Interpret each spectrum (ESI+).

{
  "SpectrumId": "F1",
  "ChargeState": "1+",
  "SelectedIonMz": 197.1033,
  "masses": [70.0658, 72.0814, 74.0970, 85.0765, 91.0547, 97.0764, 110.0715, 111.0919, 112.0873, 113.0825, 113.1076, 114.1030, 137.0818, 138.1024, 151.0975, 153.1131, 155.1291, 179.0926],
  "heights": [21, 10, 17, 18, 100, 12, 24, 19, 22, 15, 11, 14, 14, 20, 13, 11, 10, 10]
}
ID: Composition C8H13N4O2+; not identified further. A better scan would help confirm this. Estimated probability 0.95. RT = 257 s.
Annotated peaks: m/z 70.0658 C4H8N+ loss of C4H5N3O2; m/z 72.0814 C4H10N+ loss of C4H3N3O2; m/z 85.0765 C4H9N2+ loss of C4H4N2O2; m/z 97.0764 C5H9N2+ loss of C3H4N2O2; m/z 110.0715 C5H8N3+ loss of C3H5NO2; m/z 111.0919 C6H11N2+ loss of C2H2N2O2; m/z 112.0873 C5H10N3+ loss of C3H3NO2; m/z 113.0825 C4H9N4+ loss of C4H4O2; m/z 113.1076 C6H13N2+ loss of C2N2O2; m/z 114.1030 C5H12N3+ loss of C3HNO2; m/z 137.0818 C6H9N4+ loss of C2H4O2; m/z 138.1024 C7H12N3+ loss of CHNO2; m/z 151.0975 C7H11N4+ loss of CH2O2; m/z 153.1131 C7H13N4+ loss of CO2; m/z 179.0926 C8H11N4O+ loss of H2O

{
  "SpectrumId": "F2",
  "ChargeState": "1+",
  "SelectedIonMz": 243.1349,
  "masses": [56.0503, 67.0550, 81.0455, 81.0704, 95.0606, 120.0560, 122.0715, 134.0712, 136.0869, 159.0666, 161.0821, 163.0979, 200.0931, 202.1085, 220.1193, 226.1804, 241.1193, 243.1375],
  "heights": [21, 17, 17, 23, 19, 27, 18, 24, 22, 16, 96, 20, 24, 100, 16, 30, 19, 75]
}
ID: Low-mass fragments fit 136.0869 C7H10N3+, 134.0712 C7H8N3+, 122.0715 C6H8N3+, 120.0560 C6H6N3+, 95.0606 C5H7N2+, 81.0704 C6H9+, 81.0455 C4H5N2+, 67.0550 C5H7+, 56.0503 C3H6N+. Formula candidates: C12H15N6+ (score 0.40, explains 91%). RT = 259 s

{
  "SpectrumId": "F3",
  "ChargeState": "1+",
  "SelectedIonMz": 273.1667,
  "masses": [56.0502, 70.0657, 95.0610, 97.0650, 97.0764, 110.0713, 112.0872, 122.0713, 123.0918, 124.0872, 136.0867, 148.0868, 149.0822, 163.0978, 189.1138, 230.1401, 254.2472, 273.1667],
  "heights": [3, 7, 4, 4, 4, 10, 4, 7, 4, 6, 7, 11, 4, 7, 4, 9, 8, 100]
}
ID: Ion formula probably C10H21N6O3+. The call may need more than this one scan. Estimated probability 0.55. RT = 260 s.
Ranked candidates for C10H20N6O3 [M+H]+: NC(N)=NCCCC(N)C(=O)NCC(=O)NCC=O, p=9%; CC(=O)NC(CCCN=C(N)N)C(=O)NCC(N)=O (in silico), p=7%; NCC(=O)NC(CCCN=C(N)N)C(=O)NCC=O, p=3%; other, p=81%
Annotated peaks: m/z 56.0502 C3H6N+; m/z 70.0657 C4H8N+; m/z 95.0610 C5H7N2+ loss of C5H14N4O3; m/z 97.0650 C6H9O+ loss of C4H12N6O2; m/z 97.0764 C5H9N2+ loss of C5H12N4O3; m/z 110.0713 C5H8N3+ loss of C5H13N3O3; m/z 112.0872 C5H10N3+ loss of C5H11N3O3; m/z 122.0713 C6H8N3+ loss of C4H13N3O3; m/z 123.0918 C7H11N2+ loss of C3H10N4O3; m/z 124.0872 C6H10N3+ loss of C4H11N3O3; m/z 136.0867 C7H10N3+ loss of C3H11N3O3; m/z 148.0868 C8H10N3+ loss of C2H11N3O3; m/z 149.0822 C7H9N4+ loss of C3H12N2O3; m/z 163.0978 C8H11N4+ loss of C2H10N2O3; m/z 273.1667 C10H21N6O3+ precursor

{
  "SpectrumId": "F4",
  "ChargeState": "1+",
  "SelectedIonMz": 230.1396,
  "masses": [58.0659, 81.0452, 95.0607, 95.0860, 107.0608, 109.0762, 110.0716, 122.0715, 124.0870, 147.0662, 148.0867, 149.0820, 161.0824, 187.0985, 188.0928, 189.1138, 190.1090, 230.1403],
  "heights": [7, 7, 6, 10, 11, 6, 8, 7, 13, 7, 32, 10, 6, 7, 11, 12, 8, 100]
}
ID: Ion formula probably C12H16N5+. A better scan would help confirm this. Estimated probability 0.79. RT = 261 s.
Annotated peaks: m/z 58.0659 C3H8N+ loss of C9H8N4; m/z 81.0452 C4H5N2+ loss of C8H11N3; m/z 95.0607 C5H7N2+ loss of C7H9N3; m/z 95.0860 C7H11+ loss of C5H5N5; m/z 107.0608 C6H7N2+ loss of C6H9N3; m/z 109.0762 C6H9N2+ loss of C6H7N3; m/z 110.0716 C5H8N3+ loss of C7H8N2; m/z 122.0715 C6H8N3+ loss of C6H8N2; m/z 124.0870 C6H10N3+ loss of C6H6N2; m/z 147.0662 C7H7N4+ loss of C5H9N; m/z 148.0867 C8H10N3+ loss of C4H6N2; m/z 149.0820 C7H9N4+ loss of C5H7N; m/z 161.0824 C8H9N4+ loss of C4H7N; m/z 187.0985 C10H11N4+ loss of C2H5N; m/z 188.0928 C9H10N5+ loss of C3H6; m/z 189.1138 C10H13N4+ loss of C2H3N; m/z 190.1090 C9H12N5+ loss of C3H4; m/z 230.1403 C12H16N5+ precursor

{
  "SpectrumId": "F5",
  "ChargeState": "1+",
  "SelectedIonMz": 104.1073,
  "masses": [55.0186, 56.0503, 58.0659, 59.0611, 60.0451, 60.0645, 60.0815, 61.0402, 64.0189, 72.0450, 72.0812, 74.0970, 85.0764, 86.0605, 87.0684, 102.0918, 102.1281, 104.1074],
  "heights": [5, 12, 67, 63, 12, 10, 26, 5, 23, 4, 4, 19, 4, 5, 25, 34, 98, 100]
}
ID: Ion formula probably C5H14NO+. May be an in-source fragment. RT = 262 s

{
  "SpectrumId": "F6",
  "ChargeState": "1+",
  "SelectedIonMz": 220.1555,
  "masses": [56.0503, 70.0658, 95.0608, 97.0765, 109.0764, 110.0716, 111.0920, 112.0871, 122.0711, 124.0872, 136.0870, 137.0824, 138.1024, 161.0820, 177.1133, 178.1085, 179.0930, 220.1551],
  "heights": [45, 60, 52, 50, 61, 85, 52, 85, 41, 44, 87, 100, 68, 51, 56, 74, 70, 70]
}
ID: Ion formula probably C11H18N5+. Estimated probability 0.52. RT = 263 s.
Annotated peaks: m/z 56.0503 C3H6N+ loss of C8H12N4; m/z 70.0658 C4H8N+ loss of C7H10N4; m/z 95.0608 C5H7N2+ loss of C6H11N3; m/z 97.0765 C5H9N2+ loss of C6H9N3; m/z 109.0764 C6H9N2+ loss of C5H9N3; m/z 110.0716 C5H8N3+ loss of C6H10N2; m/z 111.0920 C6H11N2+ loss of C5H7N3; m/z 112.0871 C5H10N3+ loss of C6H8N2; m/z 122.0711 C6H8N3+ loss of C5H10N2; m/z 124.0872 C6H10N3+ loss of C5H8N2; m/z 136.0870 C7H10N3+ loss of C4H8N2; m/z 137.0824 C6H9N4+ loss of C5H9N; m/z 138.1024 C7H12N3+ loss of C4H6N2; m/z 161.0820 C8H9N4+ loss of C3H9N; m/z 178.1085 C8H12N5+ loss of C3H6; m/z 220.1551 C11H18N5+ precursor

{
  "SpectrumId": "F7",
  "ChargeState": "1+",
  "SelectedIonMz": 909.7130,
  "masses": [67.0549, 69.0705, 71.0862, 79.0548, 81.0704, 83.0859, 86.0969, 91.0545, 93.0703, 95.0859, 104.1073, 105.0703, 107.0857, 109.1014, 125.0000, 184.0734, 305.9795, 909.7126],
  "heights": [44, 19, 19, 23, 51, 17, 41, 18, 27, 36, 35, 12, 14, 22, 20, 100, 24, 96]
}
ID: Low-mass fragments fit 109.1014 C8H13+, 107.0857 C8H11+, 105.0703 C8H9+, 104.1073 C5H14NO+, 95.0859 C7H11+, 93.0703 C7H9+, 91.0545 C7H7+, 86.0969 C5H12N+, 83.0859 C6H11+, 81.0704 C6H9+, 79.0548 C6H7+, 71.0862 C5H11+, 69.0705 C5H9+, 67.0549 C5H7+. RT = 263 s

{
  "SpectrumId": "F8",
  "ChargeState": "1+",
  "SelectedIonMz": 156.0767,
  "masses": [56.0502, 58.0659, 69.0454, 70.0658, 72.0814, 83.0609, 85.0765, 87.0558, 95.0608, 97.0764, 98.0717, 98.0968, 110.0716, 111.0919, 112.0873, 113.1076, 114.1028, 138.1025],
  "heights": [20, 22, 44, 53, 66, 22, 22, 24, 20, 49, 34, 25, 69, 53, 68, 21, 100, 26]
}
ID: Composition C6H10N3O2+; not identified further. Estimated probability 0.93. RT = 264 s.
Annotated peaks: m/z 56.0502 C3H6N+ loss of C3H4N2O2; m/z 58.0659 C3H8N+ loss of C3H2N2O2; m/z 69.0454 C3H5N2+ loss of C3H5NO2; m/z 70.0658 C4H8N+ loss of C2H2N2O2; m/z 72.0814 C4H10N+ loss of C2N2O2; m/z 83.0609 C4H7N2+ loss of C2H3NO2; m/z 85.0765 C4H9N2+ loss of C2HNO2; m/z 87.0558 C3H7N2O+ loss of C3H3NO; m/z 95.0608 C5H7N2+ loss of CH3NO2; m/z 97.0764 C5H9N2+ loss of CHNO2; m/z 98.0717 C4H8N3+ loss of C2H2O2; m/z 110.0716 C5H8N3+ loss of CH2O2; m/z 112.0873 C5H10N3+ loss of CO2

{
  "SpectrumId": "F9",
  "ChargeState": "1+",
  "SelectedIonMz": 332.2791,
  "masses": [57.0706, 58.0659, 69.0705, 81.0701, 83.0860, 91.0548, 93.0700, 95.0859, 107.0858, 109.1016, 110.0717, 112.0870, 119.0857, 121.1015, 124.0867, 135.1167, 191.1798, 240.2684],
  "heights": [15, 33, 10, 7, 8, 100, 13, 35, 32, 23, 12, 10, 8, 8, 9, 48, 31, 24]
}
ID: Composition C18H38NO4+; not identified further. A better scan would help confirm this. Estimated probability 0.96. RT = 264 s.
Annotated peaks: m/z 57.0706 C4H9+; m/z 69.0705 C5H9+; m/z 81.0701 C6H9+; m/z 83.0860 C6H11+; m/z 91.0548 C7H7+; m/z 93.0700 C7H9+; m/z 95.0859 C7H11+; m/z 107.0858 C8H11+; m/z 109.1016 C8H13+; m/z 119.0857 C9H11+; m/z 121.1015 C9H13+; m/z 135.1167 C10H15+ loss of C8H23NO4; m/z 240.2684 C16H34N+ loss of C2H4O4

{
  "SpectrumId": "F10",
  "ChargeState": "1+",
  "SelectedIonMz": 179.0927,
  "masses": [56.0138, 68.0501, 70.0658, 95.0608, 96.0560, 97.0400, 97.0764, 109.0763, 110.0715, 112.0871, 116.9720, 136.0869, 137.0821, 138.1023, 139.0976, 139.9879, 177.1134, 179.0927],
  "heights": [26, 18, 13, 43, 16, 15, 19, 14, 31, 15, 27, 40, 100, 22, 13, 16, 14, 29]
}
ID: Likely formula C8H10N4O ([M+H]+, ion C8H11N4O+). Estimated probability 0.82. RT = 264 s.
Annotated peaks: m/z 56.0138 C2H2NO+ loss of C6H9N3; m/z 68.0501 C4H6N+ loss of C4H5N3O; m/z 70.0658 C4H8N+ loss of C4H3N3O; m/z 95.0608 C5H7N2+ loss of C3H4N2O; m/z 96.0560 C4H6N3+ loss of C4H5NO; m/z 97.0400 C4H5N2O+ loss of C4H6N2; m/z 97.0764 C5H9N2+ loss of C3H2N2O; m/z 109.0763 C6H9N2+ loss of C2H2N2O; m/z 110.0715 C5H8N3+ loss of C3H3NO; m/z 112.0871 C5H10N3+ loss of C3HNO; m/z 136.0869 C7H10N3+ loss of HNCO; m/z 137.0821 C6H9N4+ loss of C2H2O; m/z 179.0927 C8H11N4O+ precursor

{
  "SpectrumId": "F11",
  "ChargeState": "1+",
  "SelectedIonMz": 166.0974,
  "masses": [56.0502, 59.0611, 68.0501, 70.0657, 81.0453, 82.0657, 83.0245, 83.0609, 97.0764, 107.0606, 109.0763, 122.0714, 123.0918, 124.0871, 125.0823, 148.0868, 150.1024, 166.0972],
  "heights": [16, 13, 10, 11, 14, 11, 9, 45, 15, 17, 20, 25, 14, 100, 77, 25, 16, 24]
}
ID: Likely formula C8H11N3O ([M+H]+, ion C8H12N3O+). Estimated probability 0.84. RT = 265 s.
Ranked candidates for C8H11N3O [M+H]+: N-(2,5-dimethylpyrimidin-4-yl)acetamide, CC(=O)Nc1nc(C)ncc1C (in silico), p=9%; CC(=O)Nc1cnc(C)nc1C (in silico), p=4%; CC(=O)Nc1nc(C)cnc1C (in silico), p=4%; other, p=83%
Annotated peaks: m/z 56.0502 C3H6N+ loss of C5H6N2O; m/z 59.0611 C2H7N2+ loss of C6H5NO; m/z 68.0501 C4H6N+ loss of C4H6N2O; m/z 70.0657 C4H8N+ loss of C4H4N2O; m/z 81.0453 C4H5N2+ loss of C4H7NO; m/z 82.0657 C5H8N+ loss of C3H4N2O; m/z 83.0245 C3H3N2O+ loss of C5H9N; m/z 83.0609 C4H7N2+ loss of C4H5NO; m/z 97.0764 C5H9N2+ loss of C3H3NO; m/z 107.0606 C6H7N2+ loss of C2H5NO; m/z 109.0763 C6H9N2+ loss of C2H3NO; m/z 122.0714 C6H8N3+ loss of C2H4O; m/z 123.0918 C7H11N2+ loss of HNCO; m/z 124.0871 C6H10N3+ loss of C2H2O; m/z 148.0868 C8H10N3+ loss of H2O; m/z 166.0972 C8H12N3O+ precursor

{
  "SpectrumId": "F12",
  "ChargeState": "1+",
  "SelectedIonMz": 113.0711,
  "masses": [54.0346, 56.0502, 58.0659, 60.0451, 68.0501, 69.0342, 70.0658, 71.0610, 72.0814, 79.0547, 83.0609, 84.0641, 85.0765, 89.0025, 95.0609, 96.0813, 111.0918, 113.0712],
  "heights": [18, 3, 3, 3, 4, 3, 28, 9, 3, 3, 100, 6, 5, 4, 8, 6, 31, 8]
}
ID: Likely formula C5H8N2O ([M+H]+, ion C5H9N2O+). Estimated probability 0.74. RT = 265 s.
Ranked candidates for C5H8N2O [M+H]+: 2H-pyrimidin-1-ylmethanol, OCN1C=CC=NC1, p=5%; 3-(2-oxoethylamino)propanenitrile, N#CCCNCC=O, p=5%; other, p=90%
Annotated peaks: m/z 54.0346 C3H4N+ loss of C2H5NO; m/z 70.0658 C4H8N+ loss of HNCO; m/z 71.0610 C3H7N2+ loss of C2H2O; m/z 83.0609 C4H7N2+ loss of CH2O; m/z 85.0765 C4H9N2+ loss of CO; m/z 95.0609 C5H7N2+ loss of H2O; m/z 113.0712 C5H9N2O+ precursor

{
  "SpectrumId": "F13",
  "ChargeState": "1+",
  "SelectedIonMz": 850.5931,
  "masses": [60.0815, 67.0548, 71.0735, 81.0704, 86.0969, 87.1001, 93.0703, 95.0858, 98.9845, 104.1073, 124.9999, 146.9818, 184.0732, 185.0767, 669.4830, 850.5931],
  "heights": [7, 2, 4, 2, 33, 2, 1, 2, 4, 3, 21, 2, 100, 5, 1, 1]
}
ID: A weak lead: PC 40:6;O, C48H84NO9P, [M+H]+. Estimated probability 0.68. RT = 266 s.
Annotated peaks: m/z 60.0815 C3H10N+; m/z 86.0969 C5H12N+; m/z 124.9999 C2H6O4P+; m/z 184.0732 C5H15NO4P+; m/z 850.5931 C48H85NO9P+ precursor

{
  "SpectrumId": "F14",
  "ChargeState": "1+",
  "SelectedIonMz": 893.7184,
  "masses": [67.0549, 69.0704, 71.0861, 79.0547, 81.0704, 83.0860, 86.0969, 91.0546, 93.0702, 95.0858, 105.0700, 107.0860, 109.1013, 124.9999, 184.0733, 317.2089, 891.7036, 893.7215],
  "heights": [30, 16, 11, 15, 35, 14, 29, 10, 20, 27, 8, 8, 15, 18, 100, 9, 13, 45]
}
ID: Low-mass fragments fit 109.1013 C8H13+, 107.0860 C8H11+, 105.0700 C8H9+, 95.0858 C7H11+, 93.0702 C7H9+, 91.0546 C7H7+, 86.0969 C5H12N+, 83.0860 C6H11+, 81.0704 C6H9+, 79.0547 C6H7+, 71.0861 C5H11+, 69.0704 C5H9+, 67.0549 C5H7+. RT = 266 s

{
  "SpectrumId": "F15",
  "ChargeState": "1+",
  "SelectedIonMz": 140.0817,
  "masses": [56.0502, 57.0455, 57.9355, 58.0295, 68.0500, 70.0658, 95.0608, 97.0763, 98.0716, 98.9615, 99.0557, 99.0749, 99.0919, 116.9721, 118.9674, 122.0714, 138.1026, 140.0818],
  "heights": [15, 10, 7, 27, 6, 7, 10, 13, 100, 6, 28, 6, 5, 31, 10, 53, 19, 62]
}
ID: Likely formula C6H9N3O ([M+H]+, ion C6H10N3O+). Estimated probability 0.86. RT = 267 s.
Annotated peaks: m/z 56.0502 C3H6N+ loss of C3H4N2O; m/z 57.0455 C2H5N2+ loss of C4H5NO; m/z 58.0295 C2H4NO+ loss of C4H6N2; m/z 68.0500 C4H6N+ loss of C2H4N2O; m/z 70.0658 C4H8N+ loss of C2H2N2O; m/z 95.0608 C5H7N2+ loss of CH3NO; m/z 97.0763 C5H9N2+ loss of HNCO; m/z 98.0716 C4H8N3+ loss of C2H2O; m/z 99.0557 C4H7N2O+ loss of C2H3N; m/z 122.0714 C6H8N3+ loss of H2O; m/z 140.0818 C6H10N3O+ precursor

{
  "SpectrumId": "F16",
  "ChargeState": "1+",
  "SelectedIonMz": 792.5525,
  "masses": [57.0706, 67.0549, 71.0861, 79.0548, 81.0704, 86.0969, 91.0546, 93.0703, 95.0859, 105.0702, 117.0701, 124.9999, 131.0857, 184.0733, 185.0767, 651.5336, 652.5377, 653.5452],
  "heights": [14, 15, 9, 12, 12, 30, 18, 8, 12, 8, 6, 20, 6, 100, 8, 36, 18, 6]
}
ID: Ion formula probably C45H79NO8P+. Likely class: Glycerophospholipids. Estimated probability 0.85. RT = 267 s.
Annotated peaks: m/z 57.0706 C4H9+; m/z 67.0549 C5H7+; m/z 71.0861 C5H11+; m/z 79.0548 C6H7+; m/z 81.0704 C6H9+; m/z 86.0969 C5H12N+; m/z 91.0546 C7H7+; m/z 93.0703 C7H9+; m/z 95.0859 C7H11+; m/z 105.0702 C8H9+; m/z 117.0701 C9H9+; m/z 124.9999 C2H6O4P+; m/z 131.0857 C10H11+; m/z 184.0733 C5H15NO4P+

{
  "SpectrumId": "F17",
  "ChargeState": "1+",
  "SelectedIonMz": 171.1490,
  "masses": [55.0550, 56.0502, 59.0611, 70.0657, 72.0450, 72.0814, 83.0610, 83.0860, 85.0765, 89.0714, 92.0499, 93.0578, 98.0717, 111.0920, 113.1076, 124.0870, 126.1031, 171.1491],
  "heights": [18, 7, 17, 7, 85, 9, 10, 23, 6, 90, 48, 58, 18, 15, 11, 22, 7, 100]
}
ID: Likely formula C9H18N2O ([M+H]+, ion C9H19N2O+). Estimated probability 0.87. RT = 267 s.
Ranked candidates for C9H18N2O [M+H]+: 3-Cyclohexyl-1,1-dimethylurea, CN(C)C(=O)NC1CCCCC1, p=35%; other, p=65%
Annotated peaks: m/z 55.0550 C4H7+ loss of C5H12N2O; m/z 56.0502 C3H6N+ loss of C6H13NO; m/z 59.0611 C2H7N2+ loss of C7H12O; m/z 70.0657 C4H8N+ loss of C5H11NO; m/z 72.0450 C3H6NO+ loss of C6H13N; m/z 72.0814 C4H10N+ loss of C5H9NO; m/z 83.0610 C4H7N2+ loss of C5H12O; m/z 83.0860 C6H11+ loss of C3H8N2O; m/z 85.0765 C4H9N2+ loss of C5H10O; m/z 89.0714 C3H9N2O+ loss of C6H10; m/z 92.0499 C6H6N+ loss of C3H13NO; m/z 93.0578 C6H7N+•; m/z 111.0920 C6H11N2+ loss of C3H8O; m/z 113.1076 C6H13N2+ loss of C3H6O

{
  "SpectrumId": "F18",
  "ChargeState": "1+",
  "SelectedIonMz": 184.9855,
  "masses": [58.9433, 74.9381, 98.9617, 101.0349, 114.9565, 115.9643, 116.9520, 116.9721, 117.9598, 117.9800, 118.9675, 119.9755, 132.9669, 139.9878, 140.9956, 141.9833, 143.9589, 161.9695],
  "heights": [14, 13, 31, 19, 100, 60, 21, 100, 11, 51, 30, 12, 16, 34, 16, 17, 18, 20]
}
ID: Likely inorganic or metal-containing ion. Estimated probability 0.80. RT = 268 s

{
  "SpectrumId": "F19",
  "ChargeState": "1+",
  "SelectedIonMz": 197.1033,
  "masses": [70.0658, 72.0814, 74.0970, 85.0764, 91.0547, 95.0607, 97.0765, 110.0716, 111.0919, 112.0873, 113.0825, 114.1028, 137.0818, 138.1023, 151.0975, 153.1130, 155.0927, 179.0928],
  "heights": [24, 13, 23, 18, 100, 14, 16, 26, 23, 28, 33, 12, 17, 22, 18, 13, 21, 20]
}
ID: Likely formula C8H12N4O2 ([M+H]+, ion C8H13N4O2+). A better scan would help confirm this. Estimated probability 0.83. RT = 268 s.
Annotated peaks: m/z 70.0658 C4H8N+ loss of C4H5N3O2; m/z 72.0814 C4H10N+ loss of C4H3N3O2; m/z 85.0764 C4H9N2+ loss of C4H4N2O2; m/z 95.0607 C5H7N2+ loss of C3H6N2O2; m/z 97.0765 C5H9N2+ loss of C3H4N2O2; m/z 110.0716 C5H8N3+ loss of C3H5NO2; m/z 111.0919 C6H11N2+ loss of C2H2N2O2; m/z 112.0873 C5H10N3+ loss of C3H3NO2; m/z 113.0825 C4H9N4+ loss of C4H4O2; m/z 114.1028 C5H12N3+ loss of C3HNO2; m/z 137.0818 C6H9N4+ loss of C2H4O2; m/z 138.1023 C7H12N3+ loss of CHNO2; m/z 151.0975 C7H11N4+ loss of CH2O2; m/z 153.1130 C7H13N4+ loss of CO2; m/z 155.0927 C6H11N4O+ loss of C2H2O; m/z 179.0928 C8H11N4O+ loss of H2O

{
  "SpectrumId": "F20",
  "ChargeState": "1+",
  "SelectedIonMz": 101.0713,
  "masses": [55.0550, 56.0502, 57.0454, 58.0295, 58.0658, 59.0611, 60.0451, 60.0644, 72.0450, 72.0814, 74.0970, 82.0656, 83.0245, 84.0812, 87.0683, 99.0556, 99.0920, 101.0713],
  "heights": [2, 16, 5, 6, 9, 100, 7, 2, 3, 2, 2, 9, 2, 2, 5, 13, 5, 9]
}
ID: Likely formula C4H8N2O ([M+H]+, ion C4H9N2O+). Estimated probability 0.82. RT = 270 s.
Annotated peaks: m/z 56.0502 C3H6N+ loss of CH3NO; m/z 57.0454 C2H5N2+ loss of C2H4O; m/z 58.0295 C2H4NO+ loss of C2H5N; m/z 58.0658 C3H8N+ loss of HNCO; m/z 59.0611 C2H7N2+ loss of C2H2O; m/z 60.0451 C2H6NO+ loss of C2H3N; m/z 101.0713 C4H9N2O+ precursor

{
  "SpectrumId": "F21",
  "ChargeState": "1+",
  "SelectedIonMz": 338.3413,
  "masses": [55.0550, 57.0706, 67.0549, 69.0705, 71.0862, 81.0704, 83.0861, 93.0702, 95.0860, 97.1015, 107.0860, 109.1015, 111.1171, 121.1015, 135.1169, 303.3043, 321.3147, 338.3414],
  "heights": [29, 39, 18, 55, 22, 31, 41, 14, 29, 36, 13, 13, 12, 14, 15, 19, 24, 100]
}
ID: Likely formula C22H43NO ([M+H]+, ion C22H44NO+). Estimated probability 0.92. RT = 270 s.
Annotated peaks: m/z 55.0550 C4H7+; m/z 57.0706 C4H9+; m/z 67.0549 C5H7+; m/z 69.0705 C5H9+; m/z 71.0862 C5H11+; m/z 81.0704 C6H9+; m/z 83.0861 C6H11+; m/z 93.0702 C7H9+; m/z 95.0860 C7H11+; m/z 97.1015 C7H13+; m/z 107.0860 C8H11+; m/z 109.1015 C8H13+; m/z 111.1171 C8H15+; m/z 121.1015 C9H13+; m/z 135.1169 C10H15+; m/z 303.3043 C22H39+ loss of H2O + NH3; m/z 321.3147 C22H41O+ loss of NH3; m/z 338.3414 C22H44NO+ precursor

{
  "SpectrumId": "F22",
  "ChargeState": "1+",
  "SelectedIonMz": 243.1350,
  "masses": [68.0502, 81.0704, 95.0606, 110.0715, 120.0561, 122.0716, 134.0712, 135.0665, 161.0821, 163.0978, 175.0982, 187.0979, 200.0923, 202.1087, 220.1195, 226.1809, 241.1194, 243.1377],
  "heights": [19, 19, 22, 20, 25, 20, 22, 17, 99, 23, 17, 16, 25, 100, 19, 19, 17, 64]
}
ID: Low-mass fragments fit 134.0712 C7H8N3+, 122.0716 C6H8N3+, 120.0561 C6H6N3+, 110.0715 C5H8N3+, 95.0606 C5H7N2+, 81.0704 C6H9+, 68.0502 C4H6N+. Formula candidates: C12H15N6+ (score 0.35, explains 86%). RT = 270 s

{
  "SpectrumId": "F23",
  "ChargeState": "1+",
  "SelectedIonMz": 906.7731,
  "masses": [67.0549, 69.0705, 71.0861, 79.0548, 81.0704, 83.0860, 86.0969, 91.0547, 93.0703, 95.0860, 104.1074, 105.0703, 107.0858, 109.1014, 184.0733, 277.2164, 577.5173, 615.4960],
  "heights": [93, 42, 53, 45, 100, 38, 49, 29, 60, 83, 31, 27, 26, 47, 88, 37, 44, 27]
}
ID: Low-mass fragments fit 109.1014 C8H13+, 107.0858 C8H11+, 105.0703 C8H9+, 104.1074 C5H14NO+, 95.0860 C7H11+, 93.0703 C7H9+, 91.0547 C7H7+, 86.0969 C5H12N+, 83.0860 C6H11+, 81.0704 C6H9+, 79.0548 C6H7+, 71.0861 C5H11+, 69.0705 C5H9+, 67.0549 C5H7+. RT = 271 s

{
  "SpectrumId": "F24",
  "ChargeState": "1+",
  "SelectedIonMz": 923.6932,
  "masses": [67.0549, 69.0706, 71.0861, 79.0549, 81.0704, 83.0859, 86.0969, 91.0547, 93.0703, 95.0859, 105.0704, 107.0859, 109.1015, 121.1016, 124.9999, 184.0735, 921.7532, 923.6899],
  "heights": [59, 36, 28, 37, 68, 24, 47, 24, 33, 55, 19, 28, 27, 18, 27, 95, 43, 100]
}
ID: Low-mass fragments fit 121.1016 C9H13+, 109.1015 C8H13+, 107.0859 C8H11+, 105.0704 C8H9+, 95.0859 C7H11+, 93.0703 C7H9+, 91.0547 C7H7+, 86.0969 C5H12N+, 83.0859 C6H11+, 81.0704 C6H9+, 79.0549 C6H7+, 71.0861 C5H11+, 69.0706 C5H9+, 67.0549 C5H7+. RT = 274 s

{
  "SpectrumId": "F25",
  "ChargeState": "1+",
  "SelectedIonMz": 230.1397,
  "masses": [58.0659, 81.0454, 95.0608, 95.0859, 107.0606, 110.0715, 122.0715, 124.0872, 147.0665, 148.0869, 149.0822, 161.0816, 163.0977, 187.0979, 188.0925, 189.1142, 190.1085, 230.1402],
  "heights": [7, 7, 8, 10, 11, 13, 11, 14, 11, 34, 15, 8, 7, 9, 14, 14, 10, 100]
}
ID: Ion formula probably C12H16N5+. A better scan would help confirm this. Estimated probability 0.74. RT = 274 s.
Annotated peaks: m/z 58.0659 C3H8N+ loss of C9H8N4; m/z 81.0454 C4H5N2+ loss of C8H11N3; m/z 95.0608 C5H7N2+ loss of C7H9N3; m/z 95.0859 C7H11+ loss of C5H5N5; m/z 107.0606 C6H7N2+ loss of C6H9N3; m/z 110.0715 C5H8N3+ loss of C7H8N2; m/z 122.0715 C6H8N3+ loss of C6H8N2; m/z 124.0872 C6H10N3+ loss of C6H6N2; m/z 147.0665 C7H7N4+ loss of C5H9N; m/z 148.0869 C8H10N3+ loss of C4H6N2; m/z 149.0822 C7H9N4+ loss of C5H7N; m/z 163.0977 C8H11N4+ loss of C4H5N; m/z 187.0979 C10H11N4+ loss of C2H5N; m/z 189.1142 C10H13N4+ loss of C2H3N; m/z 190.1085 C9H12N5+ loss of C3H4; m/z 230.1402 C12H16N5+ precursor

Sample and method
MS platform: Q Exactive
Study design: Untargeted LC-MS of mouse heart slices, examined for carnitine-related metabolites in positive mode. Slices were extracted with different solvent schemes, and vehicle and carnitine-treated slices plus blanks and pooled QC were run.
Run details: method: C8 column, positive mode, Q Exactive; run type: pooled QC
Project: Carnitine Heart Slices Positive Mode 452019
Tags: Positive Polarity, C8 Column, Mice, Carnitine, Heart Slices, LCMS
